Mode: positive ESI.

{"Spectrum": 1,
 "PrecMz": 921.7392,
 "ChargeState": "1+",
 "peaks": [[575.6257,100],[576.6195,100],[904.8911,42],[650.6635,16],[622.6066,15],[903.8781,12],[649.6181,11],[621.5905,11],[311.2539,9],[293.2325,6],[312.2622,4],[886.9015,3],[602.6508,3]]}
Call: Ion formula probably C54H102N2O7P+. Another ion of the same compound would help confirm this. Confidence 0.63. It comes off at 4160 s.
Peak assignments: 575.6257: C39H79N2+; 650.6635: C46H84N+

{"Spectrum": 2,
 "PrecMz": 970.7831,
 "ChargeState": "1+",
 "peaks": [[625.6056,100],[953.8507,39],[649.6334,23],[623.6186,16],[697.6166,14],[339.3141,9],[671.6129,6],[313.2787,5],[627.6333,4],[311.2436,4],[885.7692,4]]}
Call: Ion formula probably C63H104NO6+. It comes off at 4161 s.

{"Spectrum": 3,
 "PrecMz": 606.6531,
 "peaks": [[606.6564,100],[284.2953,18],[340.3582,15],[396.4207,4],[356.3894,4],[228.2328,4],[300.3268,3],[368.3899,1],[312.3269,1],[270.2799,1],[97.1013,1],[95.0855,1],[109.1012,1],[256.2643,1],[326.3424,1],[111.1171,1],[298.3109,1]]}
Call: Tentative formulas, best first: C41H84NO+, score 0.89. Assuming C41H84NO+: main product ions: 396.4207 C26H54NO+, 368.3899 C24H50NO+, 356.3894 C23H50NO+, 340.3582 C22H46NO+, 312.3269 C20H42NO+, 300.3268 C19H42NO+, 284.2953 C18H38NO+, 270.2799 C17H36NO+, 256.2643 C16H34NO+, 228.2328 C14H30NO+, 109.1012 C8H13+, 97.1013 C7H13+, 95.0855 C7H11+. It comes off at 4136 s.

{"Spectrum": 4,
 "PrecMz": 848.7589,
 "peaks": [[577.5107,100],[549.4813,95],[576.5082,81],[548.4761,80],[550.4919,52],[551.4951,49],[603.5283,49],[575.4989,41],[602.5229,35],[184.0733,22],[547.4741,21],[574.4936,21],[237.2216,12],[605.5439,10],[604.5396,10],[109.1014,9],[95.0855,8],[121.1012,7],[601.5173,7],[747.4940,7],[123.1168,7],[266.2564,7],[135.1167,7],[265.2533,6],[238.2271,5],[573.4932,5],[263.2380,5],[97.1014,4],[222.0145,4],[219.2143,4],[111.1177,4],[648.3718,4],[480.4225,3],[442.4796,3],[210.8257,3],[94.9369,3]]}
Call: Ion formula C53H100NO6+; adduct and structure open. The selected precursor is its M+2 isotope peak. It comes off at 4186 s.

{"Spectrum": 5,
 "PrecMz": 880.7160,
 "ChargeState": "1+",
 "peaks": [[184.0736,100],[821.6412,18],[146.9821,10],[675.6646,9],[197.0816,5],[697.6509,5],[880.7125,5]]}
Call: Ion formula probably C50H100NNaO7P+. Likely class: Glycerophospholipids. Confidence 0.75. It comes off at 4155 s.
Peak assignments: 146.9821: C2H5NaO4P+; 197.0816: C10H13O4+; 821.6412: C47H91NaO7P+ loss of C3H9N; 880.7125: C50H100NNaO7P+ precursor

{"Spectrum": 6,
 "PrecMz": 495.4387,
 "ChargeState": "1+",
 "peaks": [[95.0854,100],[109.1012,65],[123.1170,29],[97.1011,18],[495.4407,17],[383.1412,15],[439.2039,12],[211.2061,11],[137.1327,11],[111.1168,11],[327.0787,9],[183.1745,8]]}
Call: Ion formula probably C31H59O4+. It comes off at 4171 s.
Peak assignments: 95.0854: C7H11+; 97.1011: C7H13+; 109.1012: C8H13+; 111.1168: C8H15+; 123.1170: C9H15+; 137.1327: C10H17+; 183.1745: C12H23O+; 211.2061: C14H27O+; 495.4407: C31H59O4+ precursor

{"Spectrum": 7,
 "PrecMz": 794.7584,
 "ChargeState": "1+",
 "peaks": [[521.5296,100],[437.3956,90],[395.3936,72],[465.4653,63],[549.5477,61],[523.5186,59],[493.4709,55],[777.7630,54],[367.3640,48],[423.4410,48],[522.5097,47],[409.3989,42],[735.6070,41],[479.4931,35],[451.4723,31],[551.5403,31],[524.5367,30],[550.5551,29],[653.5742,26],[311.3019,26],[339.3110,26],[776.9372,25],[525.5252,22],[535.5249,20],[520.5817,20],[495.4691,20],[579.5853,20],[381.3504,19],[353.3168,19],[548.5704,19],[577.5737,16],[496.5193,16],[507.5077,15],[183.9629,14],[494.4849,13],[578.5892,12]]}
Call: Ion formula probably C50H100NO5+. It comes off at 4145 s.

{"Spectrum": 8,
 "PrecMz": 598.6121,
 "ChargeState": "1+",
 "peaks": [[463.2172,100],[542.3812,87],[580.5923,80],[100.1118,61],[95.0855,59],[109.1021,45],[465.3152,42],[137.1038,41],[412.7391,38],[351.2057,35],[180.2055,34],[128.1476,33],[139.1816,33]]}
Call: Ion formula probably C38H80NO3+. This scan alone may not settle the call. It comes off at 4135 s.

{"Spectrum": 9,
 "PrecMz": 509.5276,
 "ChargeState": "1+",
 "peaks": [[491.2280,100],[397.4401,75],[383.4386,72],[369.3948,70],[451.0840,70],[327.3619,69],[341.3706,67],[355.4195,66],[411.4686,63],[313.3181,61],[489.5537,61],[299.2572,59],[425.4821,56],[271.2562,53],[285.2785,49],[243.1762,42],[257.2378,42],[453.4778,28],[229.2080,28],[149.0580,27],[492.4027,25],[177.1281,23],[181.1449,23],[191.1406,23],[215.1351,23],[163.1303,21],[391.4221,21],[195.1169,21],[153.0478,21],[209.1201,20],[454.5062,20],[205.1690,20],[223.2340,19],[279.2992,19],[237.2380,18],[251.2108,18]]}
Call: Ion formula probably C34H69O2+. Some main peaks are unassigned, so the spectrum may be mixed. It comes off at 4132 s.

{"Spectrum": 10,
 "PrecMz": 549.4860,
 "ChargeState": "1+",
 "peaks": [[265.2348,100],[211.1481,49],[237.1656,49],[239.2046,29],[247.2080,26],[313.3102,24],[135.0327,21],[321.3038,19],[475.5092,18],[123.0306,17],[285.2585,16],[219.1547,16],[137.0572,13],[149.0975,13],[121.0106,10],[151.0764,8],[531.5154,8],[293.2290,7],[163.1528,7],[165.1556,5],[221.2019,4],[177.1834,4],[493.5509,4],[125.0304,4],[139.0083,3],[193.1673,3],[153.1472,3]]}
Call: Ion formula C35H65O4+; adduct and structure open. This scan alone may not settle the call. It comes off at 4174 s.

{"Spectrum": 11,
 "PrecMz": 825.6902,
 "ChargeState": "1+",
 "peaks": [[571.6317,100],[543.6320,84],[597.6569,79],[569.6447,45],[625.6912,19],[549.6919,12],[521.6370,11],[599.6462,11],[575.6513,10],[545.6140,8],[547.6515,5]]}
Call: Ion formula probably C51H94NaO6+. This scan alone may not settle the call. It comes off at 4180 s.

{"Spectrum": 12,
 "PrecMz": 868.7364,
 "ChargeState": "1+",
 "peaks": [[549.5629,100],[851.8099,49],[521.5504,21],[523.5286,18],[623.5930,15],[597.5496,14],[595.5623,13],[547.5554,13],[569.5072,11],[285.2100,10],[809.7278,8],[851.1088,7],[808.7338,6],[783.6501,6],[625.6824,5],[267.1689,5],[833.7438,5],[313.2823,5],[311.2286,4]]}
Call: Ion formula probably C55H98NO6+. It comes off at 4144 s.

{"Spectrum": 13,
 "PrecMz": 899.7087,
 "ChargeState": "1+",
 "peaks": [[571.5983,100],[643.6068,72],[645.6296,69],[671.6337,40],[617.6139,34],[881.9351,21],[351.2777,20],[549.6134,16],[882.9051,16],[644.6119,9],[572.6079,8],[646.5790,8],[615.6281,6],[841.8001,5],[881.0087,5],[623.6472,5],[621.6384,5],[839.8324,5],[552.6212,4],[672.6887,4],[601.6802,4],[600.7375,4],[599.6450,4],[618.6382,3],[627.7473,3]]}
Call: Ion formula C57H96NaO6+; adduct and structure open. This scan alone may not settle the call. It comes off at 4167 s.

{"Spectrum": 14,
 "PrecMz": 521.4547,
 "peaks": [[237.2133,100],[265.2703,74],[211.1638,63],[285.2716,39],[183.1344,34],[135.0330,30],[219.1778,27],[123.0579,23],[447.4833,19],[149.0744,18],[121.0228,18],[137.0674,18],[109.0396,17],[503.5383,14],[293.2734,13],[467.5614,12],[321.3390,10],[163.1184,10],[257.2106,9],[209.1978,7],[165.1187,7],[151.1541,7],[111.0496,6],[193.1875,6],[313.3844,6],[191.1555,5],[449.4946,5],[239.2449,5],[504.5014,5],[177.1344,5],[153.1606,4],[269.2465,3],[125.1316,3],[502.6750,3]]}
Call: Ion formula C33H61O4+; adduct and structure open. This scan alone may not settle the call. Some main peaks are unassigned, so the spectrum may be mixed. It comes off at 4176 s.

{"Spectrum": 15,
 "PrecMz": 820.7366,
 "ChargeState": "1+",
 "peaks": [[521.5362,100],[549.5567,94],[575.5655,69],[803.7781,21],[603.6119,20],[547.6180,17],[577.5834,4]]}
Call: Ion formula C51H98NO6+; adduct and structure open. This scan alone may not settle the call. It comes off at 4174 s.

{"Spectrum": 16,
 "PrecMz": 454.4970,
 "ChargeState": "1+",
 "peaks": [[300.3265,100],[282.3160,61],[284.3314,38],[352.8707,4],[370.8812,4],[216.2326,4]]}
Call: Likely formula C30H64NO ([M]+, ion C30H64NO+). Confidence 0.78. It comes off at 4138 s.
Peak assignments: 282.3160: C19H40N+; 284.3314: C19H42N+; 300.3265: C19H42NO+

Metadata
Species: Homo sapiens
Acquired on: LTQ Orbitrap Velos
Preparation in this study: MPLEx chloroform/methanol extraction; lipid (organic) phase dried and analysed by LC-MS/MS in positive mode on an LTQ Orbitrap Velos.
Treatment: MERS-CoV delta4b mutant infection
Method: lipidomics, positive mode
Material: Calu-3 2B4 cells
Time: 12 hours
Study: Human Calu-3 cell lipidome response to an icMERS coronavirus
